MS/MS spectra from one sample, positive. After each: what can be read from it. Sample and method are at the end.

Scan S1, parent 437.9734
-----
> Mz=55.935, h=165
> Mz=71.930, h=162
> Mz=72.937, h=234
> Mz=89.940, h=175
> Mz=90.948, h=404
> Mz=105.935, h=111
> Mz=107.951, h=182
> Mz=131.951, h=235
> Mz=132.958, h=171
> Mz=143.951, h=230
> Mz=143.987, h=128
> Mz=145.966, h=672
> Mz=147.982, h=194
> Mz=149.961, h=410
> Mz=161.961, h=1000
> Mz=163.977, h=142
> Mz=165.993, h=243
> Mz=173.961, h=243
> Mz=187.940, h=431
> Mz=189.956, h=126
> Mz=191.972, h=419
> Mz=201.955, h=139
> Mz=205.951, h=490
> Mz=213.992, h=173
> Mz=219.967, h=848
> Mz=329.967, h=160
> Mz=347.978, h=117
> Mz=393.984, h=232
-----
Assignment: Likely inorganic or metal-containing ion. Estimated probability 0.80. RT = 0.9 min

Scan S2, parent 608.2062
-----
> Mz=85.029, h=74, label=C4H5O2+
> Mz=152.057, h=1000, label=C5H6N5O+
> Mz=176.057, h=161, label=C7H6N5O+
> Mz=194.068, h=393, label=C7H8N5O2+
> Mz=278.089, h=122, label=C11H12N5O4+
> Mz=296.100, h=219, label=C11H14N5O5+
> Mz=314.110, h=360, label=C11H16N5O6+
> Mz=476.164, h=210
-----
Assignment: C22H34N5O15+; most likely C22H33N5O15 as [M+H]+. No structure assigned. Estimated probability 0.82. RT = 0.9 min

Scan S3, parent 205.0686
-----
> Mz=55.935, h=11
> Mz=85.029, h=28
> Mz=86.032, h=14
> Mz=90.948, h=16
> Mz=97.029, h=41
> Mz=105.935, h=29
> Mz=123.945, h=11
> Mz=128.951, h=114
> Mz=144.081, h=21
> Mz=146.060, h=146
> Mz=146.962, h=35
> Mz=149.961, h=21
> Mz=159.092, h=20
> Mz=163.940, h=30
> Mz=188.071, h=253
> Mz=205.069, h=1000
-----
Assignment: Ion formula probably C6H14NaO6+. RT = 0.9 min

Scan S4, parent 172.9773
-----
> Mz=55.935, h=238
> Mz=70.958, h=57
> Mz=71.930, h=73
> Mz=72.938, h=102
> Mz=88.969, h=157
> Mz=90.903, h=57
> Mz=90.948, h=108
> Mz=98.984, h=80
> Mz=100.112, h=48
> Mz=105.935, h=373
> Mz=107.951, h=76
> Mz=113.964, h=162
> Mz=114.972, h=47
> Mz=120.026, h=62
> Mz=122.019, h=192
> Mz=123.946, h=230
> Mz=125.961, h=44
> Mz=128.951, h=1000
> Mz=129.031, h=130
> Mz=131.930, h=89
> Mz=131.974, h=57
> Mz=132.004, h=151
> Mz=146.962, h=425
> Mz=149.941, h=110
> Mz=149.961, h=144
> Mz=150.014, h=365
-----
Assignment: Likely inorganic or metal-containing ion. Estimated probability 0.80. RT = 0.9 min

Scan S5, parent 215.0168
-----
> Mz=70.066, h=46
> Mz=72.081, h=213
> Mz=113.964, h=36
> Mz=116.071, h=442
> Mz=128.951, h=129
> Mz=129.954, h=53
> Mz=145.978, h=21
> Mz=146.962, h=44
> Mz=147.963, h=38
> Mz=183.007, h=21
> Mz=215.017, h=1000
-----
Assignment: Likely inorganic or metal-containing ion. This scan alone may not settle the call. Estimated probability 0.78. RT = 1.0 min

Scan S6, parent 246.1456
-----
> Mz=69.070, h=205, label=C5H9+
> Mz=70.029, h=44, label=C3H4NO+
> Mz=85.040, h=58, label=C3H5N2O+
> Mz=86.097, h=393, label=C5H12N+
> Mz=87.056, h=553, label=C3H7N2O+
> Mz=98.024, h=69, label=C4H4NO2+
> Mz=110.024, h=203, label=C5H4NO2+
> Mz=113.108, h=66, label=C6H13N2+
> Mz=124.039, h=56, label=C6H6NO2+
> Mz=132.102, h=227, label=C6H14NO2+
> Mz=141.102, h=717, label=C7H13N2O+
> Mz=155.118, h=85, label=C8H15N2O+ (loss of C2H5NO3)
> Mz=166.087, h=859, label=C9H12NO2+ (loss of CH8N2O2)
> Mz=169.097, h=76, label=C8H13N2O2+ (loss of C2H7NO2)
> Mz=183.113, h=151, label=C9H15N2O2+ (loss of CH5NO2)
> Mz=187.108, h=603, label=C8H15N2O3+ (loss of C2H5NO)
> Mz=200.139, h=270, label=C9H18N3O2+ (loss of CH2O2)
> Mz=205.069, h=94
> Mz=211.109, h=113, label=C10H15N2O3+ (loss of H2O + NH3)
> Mz=212.092, h=1000
> Mz=228.135, h=54, label=C10H18N3O3+ (loss of H2O)
> Mz=229.119, h=463, label=C10H17N2O4+ (loss of NH3)
> Mz=246.146, h=144, label=precursor
-----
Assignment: C10H20N3O4+; most likely C10H19N3O4 as [M+H]+. No structure assigned. Estimated probability 0.99. RT = 1.0 min.
Possible structures for C10H19N3O4 [M+H]+ (probability): Asparaginyl-Isoleucine, CCC(C)C(NC(=O)C(N)CC(N)=O)C(=O)O (18%); Asn-Leu, CC(C)CC(NC(=O)C(N)CC(N)=O)C(=O)O (4%); none of these (78%)

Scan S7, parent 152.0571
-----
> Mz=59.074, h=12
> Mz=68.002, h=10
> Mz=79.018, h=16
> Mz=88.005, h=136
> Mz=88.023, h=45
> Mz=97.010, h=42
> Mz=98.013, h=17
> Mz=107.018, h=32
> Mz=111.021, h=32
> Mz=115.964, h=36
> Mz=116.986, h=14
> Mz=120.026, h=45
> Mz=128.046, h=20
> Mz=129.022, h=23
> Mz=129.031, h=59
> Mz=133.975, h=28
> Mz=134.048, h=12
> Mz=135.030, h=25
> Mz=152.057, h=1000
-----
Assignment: The ion is C5H6N5O+. This scan alone may not settle the call. RT = 1.0 min

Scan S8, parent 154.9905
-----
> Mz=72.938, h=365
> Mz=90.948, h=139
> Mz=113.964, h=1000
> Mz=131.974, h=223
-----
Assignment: Likely inorganic or metal-containing ion. Estimated probability 0.80. RT = 1.0 min

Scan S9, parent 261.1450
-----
> Mz=84.045, h=612, label=C4H6NO+
> Mz=86.097, h=841, label=C5H12N+
> Mz=98.984, h=51
> Mz=102.055, h=168, label=C4H8NO2+
> Mz=129.066, h=67, label=C5H9N2O2+
> Mz=132.102, h=871, label=C6H14NO2+
> Mz=141.066, h=77, label=C6H9N2O2+
> Mz=197.129, h=1000, label=C10H17N2O2+ (loss of CH2O2 + H2O)
> Mz=225.124, h=94, label=C11H17N2O3+ (loss of 2 H2O)
> Mz=243.134, h=914, label=C11H19N2O4+ (loss of H2O)
-----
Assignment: [M+H]+ of C11H20N2O5; a weak lead is Glu-Leu, CC(C)CC(NC(=O)C(N)CCC(=O)O)C(=O)O or something close to it. Likely class: Carboxylic acids and derivatives. Estimated probability 0.52. RT = 1.1 min.
Possible structures for C11H20N2O5 [M+H]+ (probability): Glu-Leu, CC(C)CC(NC(=O)C(N)CCC(=O)O)C(=O)O (41%); none of these (59%)

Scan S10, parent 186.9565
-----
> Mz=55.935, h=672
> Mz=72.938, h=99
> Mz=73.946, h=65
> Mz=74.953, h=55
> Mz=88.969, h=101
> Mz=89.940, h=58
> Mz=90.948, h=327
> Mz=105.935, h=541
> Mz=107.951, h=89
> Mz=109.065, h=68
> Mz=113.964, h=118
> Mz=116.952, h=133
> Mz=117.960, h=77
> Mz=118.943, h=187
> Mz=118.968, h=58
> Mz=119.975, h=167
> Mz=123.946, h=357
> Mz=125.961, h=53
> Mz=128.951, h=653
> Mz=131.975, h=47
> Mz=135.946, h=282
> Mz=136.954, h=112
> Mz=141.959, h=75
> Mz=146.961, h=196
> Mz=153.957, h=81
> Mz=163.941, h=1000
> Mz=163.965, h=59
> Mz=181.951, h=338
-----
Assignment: Likely inorganic or metal-containing ion. Estimated probability 0.80. RT = 1.1 min

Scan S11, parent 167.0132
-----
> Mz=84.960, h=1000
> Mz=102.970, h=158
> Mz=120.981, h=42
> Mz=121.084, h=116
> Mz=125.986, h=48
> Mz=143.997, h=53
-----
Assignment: Likely inorganic or metal-containing ion. Estimated probability 0.80. RT = 1.2 min

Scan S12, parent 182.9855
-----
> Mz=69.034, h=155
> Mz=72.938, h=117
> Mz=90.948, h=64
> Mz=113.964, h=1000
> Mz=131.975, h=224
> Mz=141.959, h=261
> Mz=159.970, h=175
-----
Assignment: Likely inorganic or metal-containing ion. Estimated probability 0.80. RT = 1.3 min

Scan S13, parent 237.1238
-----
> Mz=120.081, h=682, label=C8H10N+
> Mz=132.988, h=50
> Mz=154.942, h=43
> Mz=166.087, h=1000, label=C9H12NO2+ (loss of C3H5NO)
> Mz=172.954, h=73
> Mz=191.118, h=68, label=C11H15N2O+ (loss of CH2O2)
> Mz=213.923, h=102
> Mz=237.124, h=82, label=precursor
-----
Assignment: C12H17N2O3+; most likely C12H16N2O3 as [M+H]+. No structure assigned. Likely class: Carboxylic acids and derivatives. This scan alone may not settle the call. Estimated probability 0.92. RT = 1.3 min.
Possible structures for C12H16N2O3 [M+H]+ (probability): Ala-phe, CC(N)C(=O)NC(Cc1ccccc1)C(=O)O (14%); none of these (86%)

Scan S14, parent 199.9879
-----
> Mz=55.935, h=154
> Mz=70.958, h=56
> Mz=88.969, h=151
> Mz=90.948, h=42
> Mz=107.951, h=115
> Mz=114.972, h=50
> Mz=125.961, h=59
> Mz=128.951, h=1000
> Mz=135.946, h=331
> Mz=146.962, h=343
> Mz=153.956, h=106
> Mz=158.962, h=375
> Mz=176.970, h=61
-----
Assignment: Likely inorganic or metal-containing ion. Estimated probability 0.80. RT = 1.4 min

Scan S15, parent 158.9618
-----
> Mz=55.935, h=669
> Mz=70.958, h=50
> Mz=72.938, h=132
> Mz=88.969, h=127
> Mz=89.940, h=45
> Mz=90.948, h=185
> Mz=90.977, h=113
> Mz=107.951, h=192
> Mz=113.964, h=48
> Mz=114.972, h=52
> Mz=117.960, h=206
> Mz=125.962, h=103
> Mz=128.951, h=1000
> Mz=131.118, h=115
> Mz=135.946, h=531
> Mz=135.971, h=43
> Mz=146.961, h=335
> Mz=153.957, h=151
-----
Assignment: Likely inorganic or metal-containing ion. Estimated probability 0.80. RT = 1.5 min

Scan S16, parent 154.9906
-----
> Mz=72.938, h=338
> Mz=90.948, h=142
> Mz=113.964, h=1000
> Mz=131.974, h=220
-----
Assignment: Likely inorganic or metal-containing ion. Estimated probability 0.80. RT = 1.5 min

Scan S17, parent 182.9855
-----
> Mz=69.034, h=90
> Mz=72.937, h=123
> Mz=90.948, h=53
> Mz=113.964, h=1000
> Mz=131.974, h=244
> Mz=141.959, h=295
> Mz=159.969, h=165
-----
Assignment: Likely inorganic or metal-containing ion. Estimated probability 0.80. RT = 1.6 min

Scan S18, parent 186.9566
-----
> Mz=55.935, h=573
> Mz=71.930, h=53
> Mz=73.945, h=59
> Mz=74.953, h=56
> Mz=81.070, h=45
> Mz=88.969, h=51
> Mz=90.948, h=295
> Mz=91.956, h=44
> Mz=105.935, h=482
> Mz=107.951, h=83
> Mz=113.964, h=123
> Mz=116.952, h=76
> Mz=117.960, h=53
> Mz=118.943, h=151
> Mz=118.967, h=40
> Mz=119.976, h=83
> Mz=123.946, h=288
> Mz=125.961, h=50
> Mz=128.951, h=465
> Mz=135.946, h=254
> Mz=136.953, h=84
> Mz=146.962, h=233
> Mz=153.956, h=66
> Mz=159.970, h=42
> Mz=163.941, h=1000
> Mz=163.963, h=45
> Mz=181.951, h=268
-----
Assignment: Likely inorganic or metal-containing ion. Estimated probability 0.80. RT = 1.7 min

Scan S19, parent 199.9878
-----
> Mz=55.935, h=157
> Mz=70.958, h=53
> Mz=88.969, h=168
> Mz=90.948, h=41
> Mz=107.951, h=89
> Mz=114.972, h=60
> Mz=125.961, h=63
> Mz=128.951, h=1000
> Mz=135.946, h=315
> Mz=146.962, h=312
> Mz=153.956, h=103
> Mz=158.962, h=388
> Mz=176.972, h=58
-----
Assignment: Likely inorganic or metal-containing ion. Estimated probability 0.80. RT = 1.9 min

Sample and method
MS platform: Q Exactive
Material: Burger
Extract: methanol-water 1:1
Method: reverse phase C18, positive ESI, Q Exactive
Title: Burger ingredients common human diet
Keywords: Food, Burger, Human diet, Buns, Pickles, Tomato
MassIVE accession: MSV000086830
